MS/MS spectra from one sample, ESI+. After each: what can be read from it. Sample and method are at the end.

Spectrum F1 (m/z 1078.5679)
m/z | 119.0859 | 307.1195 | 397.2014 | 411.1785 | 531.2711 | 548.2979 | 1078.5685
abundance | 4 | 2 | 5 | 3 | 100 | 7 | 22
Best ion formula, uncertain: C66H80NO12+. Another ion of the same compound would help confirm this. Some main peaks are unassigned, so the spectrum may be mixed. Retention time: 185 s.

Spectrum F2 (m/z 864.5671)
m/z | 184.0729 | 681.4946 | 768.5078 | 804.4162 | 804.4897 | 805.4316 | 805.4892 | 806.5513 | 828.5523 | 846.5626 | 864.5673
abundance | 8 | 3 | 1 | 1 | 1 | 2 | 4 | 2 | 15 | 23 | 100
Precursor loses H2O to 846.5626, 2 H2O to 828.5523. No confident formula. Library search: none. Retention time: 190 s.

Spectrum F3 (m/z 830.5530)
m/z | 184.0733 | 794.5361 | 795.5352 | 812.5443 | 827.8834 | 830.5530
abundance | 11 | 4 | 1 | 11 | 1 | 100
Best ion formula, uncertain: C44H81NO11P+. Another ion of the same compound would help confirm this. (p = 0.68). Retention time: 192 s.
Peak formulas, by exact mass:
m/z 830.5530 C44H81NO11P+ precursor
m/z 812.5443 C44H79NO10P+ loss of H2O
m/z 794.5361 C44H77NO9P+ loss of 2 H2O
m/z 184.0733 C5H15NO4P+

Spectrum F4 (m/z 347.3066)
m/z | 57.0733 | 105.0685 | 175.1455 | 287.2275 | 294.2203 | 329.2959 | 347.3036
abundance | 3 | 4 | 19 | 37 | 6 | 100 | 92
Best ion formula, uncertain: C20H41O4+. What was isolated is the M+2 isotope of that ion. Retention time: 193 s.

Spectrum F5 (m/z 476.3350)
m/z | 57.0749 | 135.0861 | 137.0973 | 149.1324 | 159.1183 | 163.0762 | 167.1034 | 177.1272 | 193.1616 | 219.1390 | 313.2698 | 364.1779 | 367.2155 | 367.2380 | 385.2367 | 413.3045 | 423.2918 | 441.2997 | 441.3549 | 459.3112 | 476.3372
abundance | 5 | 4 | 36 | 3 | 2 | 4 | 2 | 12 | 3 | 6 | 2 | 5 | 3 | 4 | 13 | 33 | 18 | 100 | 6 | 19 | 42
Likely formula C28H42O5 ([M+NH4]+, ion C28H46NO5+). (p = 0.81). Retention time: 193 s.
Peak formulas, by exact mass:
m/z 476.3372 C28H46NO5+ precursor
m/z 459.3112 C28H43O5+ loss of NH3
m/z 441.2997 C28H41O4+ loss of H2O + NH3
m/z 423.2918 C28H39O3+ loss of 2 H2O + NH3
m/z 413.3045 C27H41O3+ loss of CH5NO2
m/z 219.1390 C14H19O2+
m/z 177.1272 C12H17O+
m/z 137.0973 C9H13O+

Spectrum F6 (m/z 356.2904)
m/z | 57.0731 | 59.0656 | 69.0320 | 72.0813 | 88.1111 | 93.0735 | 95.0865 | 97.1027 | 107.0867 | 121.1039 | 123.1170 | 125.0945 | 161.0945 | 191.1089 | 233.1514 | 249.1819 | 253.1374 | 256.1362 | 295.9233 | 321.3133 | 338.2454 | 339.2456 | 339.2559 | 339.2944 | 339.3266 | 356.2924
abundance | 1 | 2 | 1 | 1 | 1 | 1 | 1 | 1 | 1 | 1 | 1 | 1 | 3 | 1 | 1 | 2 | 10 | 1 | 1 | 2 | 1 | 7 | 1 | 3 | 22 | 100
The ion is C22H39NNaO+. Another ion of the same compound would help confirm this. Retention time: 199 s.

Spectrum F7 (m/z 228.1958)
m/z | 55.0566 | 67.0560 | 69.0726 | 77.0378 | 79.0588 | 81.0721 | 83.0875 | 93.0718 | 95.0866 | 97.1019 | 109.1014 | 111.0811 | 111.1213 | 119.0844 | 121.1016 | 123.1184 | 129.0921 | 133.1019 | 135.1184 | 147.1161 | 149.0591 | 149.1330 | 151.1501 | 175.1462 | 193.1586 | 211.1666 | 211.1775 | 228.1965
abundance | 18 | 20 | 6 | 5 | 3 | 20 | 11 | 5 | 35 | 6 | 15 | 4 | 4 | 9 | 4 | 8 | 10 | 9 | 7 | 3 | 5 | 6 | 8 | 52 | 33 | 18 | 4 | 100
The ion is C13H26NO2+. Retention time: 201 s.

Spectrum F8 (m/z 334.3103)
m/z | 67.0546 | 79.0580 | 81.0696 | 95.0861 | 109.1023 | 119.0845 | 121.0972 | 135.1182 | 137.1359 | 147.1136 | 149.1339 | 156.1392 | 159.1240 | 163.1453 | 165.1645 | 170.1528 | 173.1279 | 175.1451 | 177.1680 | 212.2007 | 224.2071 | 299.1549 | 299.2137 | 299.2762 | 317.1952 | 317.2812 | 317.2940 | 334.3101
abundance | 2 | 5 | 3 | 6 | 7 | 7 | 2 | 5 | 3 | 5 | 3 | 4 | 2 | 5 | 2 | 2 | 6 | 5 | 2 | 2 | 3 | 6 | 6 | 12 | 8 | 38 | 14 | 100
Best ion formula, uncertain: C22H40NO+. This scan alone may not settle the call. Retention time: 201 s.

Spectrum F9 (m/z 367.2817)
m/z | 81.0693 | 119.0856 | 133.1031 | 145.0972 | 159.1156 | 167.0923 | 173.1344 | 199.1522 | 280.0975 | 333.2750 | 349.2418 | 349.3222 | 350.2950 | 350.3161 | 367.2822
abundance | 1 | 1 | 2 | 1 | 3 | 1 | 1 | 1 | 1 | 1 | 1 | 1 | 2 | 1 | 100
Best ion formula, uncertain: C20H40NaO4+. Another ion of the same compound would help confirm this. Retention time: 201 s.

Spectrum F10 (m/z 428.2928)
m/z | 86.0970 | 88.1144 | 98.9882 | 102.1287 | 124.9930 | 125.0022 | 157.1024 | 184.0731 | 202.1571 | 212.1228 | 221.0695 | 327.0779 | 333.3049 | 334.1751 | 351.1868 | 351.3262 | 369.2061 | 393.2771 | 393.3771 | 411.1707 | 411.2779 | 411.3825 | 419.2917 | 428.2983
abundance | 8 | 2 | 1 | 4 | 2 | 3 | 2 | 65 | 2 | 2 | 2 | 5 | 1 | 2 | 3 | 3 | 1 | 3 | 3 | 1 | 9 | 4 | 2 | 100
Low-mass fragments fit 102.1287 C6H16N+, 86.0970 C5H12N+. No confident formula. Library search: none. Retention time: 220 s.

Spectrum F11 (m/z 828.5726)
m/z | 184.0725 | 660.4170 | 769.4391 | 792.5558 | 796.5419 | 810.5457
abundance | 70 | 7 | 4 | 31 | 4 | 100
Best ion formula, uncertain: C45H83NO10P+. (p = 0.59). Retention time: 223 s.
Peak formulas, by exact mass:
m/z 810.5457 C45H79O10P+•
m/z 792.5558 C45H79NO8P+ loss of 2 H2O
m/z 184.0725 C5H15NO4P+

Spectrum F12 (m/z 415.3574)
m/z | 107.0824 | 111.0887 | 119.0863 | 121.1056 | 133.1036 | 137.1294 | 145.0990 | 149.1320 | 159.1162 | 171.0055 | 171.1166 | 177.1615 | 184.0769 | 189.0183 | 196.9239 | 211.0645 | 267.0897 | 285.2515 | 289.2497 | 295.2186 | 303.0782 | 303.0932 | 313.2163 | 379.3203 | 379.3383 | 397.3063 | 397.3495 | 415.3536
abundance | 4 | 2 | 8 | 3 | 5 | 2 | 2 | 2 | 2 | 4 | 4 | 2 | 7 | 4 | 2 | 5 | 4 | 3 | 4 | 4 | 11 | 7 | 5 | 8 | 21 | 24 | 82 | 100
Precursor loses H2O to 397.3495, 2 H2O to 379.3383. Ranked ion formulas (unconfirmed): C28H47O2+ (32% of fragment height). If right, neutral C28H46O2, [M+H]+. Assuming C28H47O2+: assigned ions: 397.3495 C28H45O+, 379.3383 C28H43+, 171.1166 C13H15+, 119.0863 C9H11+. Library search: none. Retention time: 225 s.

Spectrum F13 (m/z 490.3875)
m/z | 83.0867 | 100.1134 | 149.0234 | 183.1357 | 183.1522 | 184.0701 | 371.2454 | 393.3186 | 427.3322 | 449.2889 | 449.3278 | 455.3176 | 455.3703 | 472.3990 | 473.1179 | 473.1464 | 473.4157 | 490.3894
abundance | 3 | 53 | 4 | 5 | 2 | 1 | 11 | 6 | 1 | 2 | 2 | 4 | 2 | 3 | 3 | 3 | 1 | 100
The ion is C30H52NO4+. This scan alone may not settle the call. Retention time: 235 s.

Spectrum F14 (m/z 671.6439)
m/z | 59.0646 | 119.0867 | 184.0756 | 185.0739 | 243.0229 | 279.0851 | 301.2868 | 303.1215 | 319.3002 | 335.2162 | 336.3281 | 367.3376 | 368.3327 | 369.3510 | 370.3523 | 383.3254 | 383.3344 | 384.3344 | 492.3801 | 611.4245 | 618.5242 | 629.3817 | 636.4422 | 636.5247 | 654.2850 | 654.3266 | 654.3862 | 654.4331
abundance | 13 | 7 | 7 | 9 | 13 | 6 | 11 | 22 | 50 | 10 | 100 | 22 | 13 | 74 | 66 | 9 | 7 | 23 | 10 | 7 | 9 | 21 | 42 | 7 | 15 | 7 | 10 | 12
The ion is C44H83N2O2+. This scan alone may not settle the call. (p = 0.95). Retention time: 236 s.
Peak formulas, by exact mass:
m/z 369.3510 C27H45+
m/z 368.3327 C26H42N+
m/z 367.3376 C27H43+
m/z 336.3281 C22H42NO+
m/z 319.3002 C22H39O+
m/z 301.2868 C17H37N2O2+
m/z 119.0867 C9H11+

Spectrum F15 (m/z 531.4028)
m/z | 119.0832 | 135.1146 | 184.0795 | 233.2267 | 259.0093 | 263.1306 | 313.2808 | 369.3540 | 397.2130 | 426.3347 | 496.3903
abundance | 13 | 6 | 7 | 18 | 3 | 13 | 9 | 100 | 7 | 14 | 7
Best ion formula, uncertain: C33H55O5+. This scan alone may not settle the call. (p = 0.83). Retention time: 237 s.
Ranked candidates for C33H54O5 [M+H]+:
CC(C)CCCC(C)C1CCC2C3CC=C4CC(OC(=O)CCC(=O)OCCO)CCC4(C)C3CCC12C: 0.09
CC(C)CCCC(C)C1CCC2C3CC=C4CC(OCCOC(=O)CCC(=O)O)CCC4(C)C3CCC12C: 0.07
other: 0.84
Peak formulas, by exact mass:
m/z 369.3540 C27H45+
m/z 233.2267 C17H29+

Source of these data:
Organism: Rattus norvegicus
Study design: Plasma metabolomics of high and low capacity running rats fed ad libitum or calorie restricted (40%) for one year. Animals were sampled fed or fasted. The aim is to link caloric restriction effects to intrinsic oxidative capacity.
Sample metadata: method: reversed phase LC-QTOF; genotype: low capacity runner; material: plasma; treatment: ad libitum feeding; time: 52 weeks of diet; feeding state: Fed
Title: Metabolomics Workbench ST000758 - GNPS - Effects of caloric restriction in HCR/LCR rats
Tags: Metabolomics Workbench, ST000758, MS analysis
